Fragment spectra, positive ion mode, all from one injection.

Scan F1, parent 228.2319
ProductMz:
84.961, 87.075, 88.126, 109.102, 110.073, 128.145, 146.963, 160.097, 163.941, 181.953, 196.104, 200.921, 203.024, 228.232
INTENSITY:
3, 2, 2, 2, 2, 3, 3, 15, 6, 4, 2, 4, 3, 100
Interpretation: Ion formula probably C14H30NO+. This scan alone may not settle the call. Elutes at 176 s.

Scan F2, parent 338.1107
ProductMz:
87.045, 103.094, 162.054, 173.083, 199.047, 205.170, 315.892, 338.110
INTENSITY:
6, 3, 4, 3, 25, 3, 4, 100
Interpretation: By mass alone: 87.045 C4H7O2+. Candidate ion formulas, none certain: C13H24NO5S2+ (score 0.15, explains 78%). Elutes at 181 s.

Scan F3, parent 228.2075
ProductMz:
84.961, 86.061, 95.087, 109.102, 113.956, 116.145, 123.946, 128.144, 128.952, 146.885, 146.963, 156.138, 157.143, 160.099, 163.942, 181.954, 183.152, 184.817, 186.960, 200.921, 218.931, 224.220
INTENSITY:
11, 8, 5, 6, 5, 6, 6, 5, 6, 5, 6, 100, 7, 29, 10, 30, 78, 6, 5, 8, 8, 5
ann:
-, C4H8NO+, C7H11+, C8H13+, -, C7H18N+, -, C8H18N+, -, -, -, C9H18NO+ (C3H8N2 lost), -, -, -, -, C10H19N2O+ (C2H7N lost), -, -, -, -, -
Interpretation: Ion formula probably C12H26N3O+. This scan alone may not settle the call. Estimated probability 0.84. Elutes at 179 s.

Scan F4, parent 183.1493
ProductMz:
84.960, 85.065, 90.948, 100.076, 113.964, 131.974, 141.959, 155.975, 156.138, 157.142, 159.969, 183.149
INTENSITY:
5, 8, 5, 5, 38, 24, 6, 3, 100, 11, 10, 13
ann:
-, C5H9O+ (C5H10N2 lost), -, C5H10NO+ (C5H9N lost), -, -, -, -, C9H18NO+ (HCN lost), -, -, C10H19N2O+ precursor
Interpretation: C10H19N2O+; most likely C10H18N2O as [M+H]+. No structure assigned. This scan alone may not settle the call. Estimated probability 0.85. Elutes at 179 s.

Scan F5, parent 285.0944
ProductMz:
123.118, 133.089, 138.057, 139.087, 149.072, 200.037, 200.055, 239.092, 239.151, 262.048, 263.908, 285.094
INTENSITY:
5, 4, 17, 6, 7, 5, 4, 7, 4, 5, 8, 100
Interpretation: Ion formula probably C11H18NaO7+. This ion alone may not settle the call. Elutes at 177 s.

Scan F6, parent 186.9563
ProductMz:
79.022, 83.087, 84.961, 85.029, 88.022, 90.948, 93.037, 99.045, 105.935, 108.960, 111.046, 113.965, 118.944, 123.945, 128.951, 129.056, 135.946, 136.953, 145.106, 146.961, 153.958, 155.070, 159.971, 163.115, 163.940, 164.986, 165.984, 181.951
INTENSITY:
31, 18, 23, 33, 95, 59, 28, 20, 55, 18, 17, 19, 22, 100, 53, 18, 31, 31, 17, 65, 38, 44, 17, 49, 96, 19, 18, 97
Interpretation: Reads as inorganic or metal-containing ion. Estimated probability 0.80. Elutes at 175 s.

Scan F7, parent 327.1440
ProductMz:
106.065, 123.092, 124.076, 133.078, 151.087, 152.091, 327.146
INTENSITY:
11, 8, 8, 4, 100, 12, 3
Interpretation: Ion formula probably C16H23O7+. This ion alone may not settle the call. Much of the strong signal is not assigned to this ion. Elutes at 185 s.

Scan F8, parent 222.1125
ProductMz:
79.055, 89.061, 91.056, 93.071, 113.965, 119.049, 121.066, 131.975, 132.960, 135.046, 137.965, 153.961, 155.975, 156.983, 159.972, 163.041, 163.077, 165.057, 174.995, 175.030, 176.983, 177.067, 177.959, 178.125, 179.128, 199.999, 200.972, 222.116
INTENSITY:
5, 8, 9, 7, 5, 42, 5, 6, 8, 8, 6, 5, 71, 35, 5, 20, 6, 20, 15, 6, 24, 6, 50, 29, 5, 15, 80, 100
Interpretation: Composition C12H16NO3+; not identified further. Much of the strong signal is not assigned to this ion. Elutes at 178 s.

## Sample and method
Sample origin: Homo sapiens
MS platform: Q Exactive
Preparation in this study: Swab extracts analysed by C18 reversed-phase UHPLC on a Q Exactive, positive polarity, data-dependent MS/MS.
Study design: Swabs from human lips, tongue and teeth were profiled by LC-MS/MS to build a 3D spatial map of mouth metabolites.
Material: mouth swab
Method: C18 RP-UHPLC, Q Exactive, positive mode
Dataset: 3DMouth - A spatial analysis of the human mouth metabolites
Tags: Human, Swab, Mouth, Teeth
